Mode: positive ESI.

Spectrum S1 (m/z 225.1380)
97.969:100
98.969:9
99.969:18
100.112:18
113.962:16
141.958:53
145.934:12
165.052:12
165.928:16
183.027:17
Likely inorganic or metal-containing ion. Eluted at 5.0 min.

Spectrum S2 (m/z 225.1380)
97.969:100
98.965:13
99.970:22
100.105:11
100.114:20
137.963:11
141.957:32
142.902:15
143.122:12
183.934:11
Likely inorganic or metal-containing ion. Eluted at 5.0 min.

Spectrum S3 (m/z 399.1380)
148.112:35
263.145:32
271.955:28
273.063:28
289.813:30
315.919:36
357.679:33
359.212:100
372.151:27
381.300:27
No confident formula. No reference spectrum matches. Eluted at 5.0 min.

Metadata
Mass spectrometer: Xevo TQ MS
This injection: run type: blank
Project: L psaliote H35 pure compared on three substrates
Accession: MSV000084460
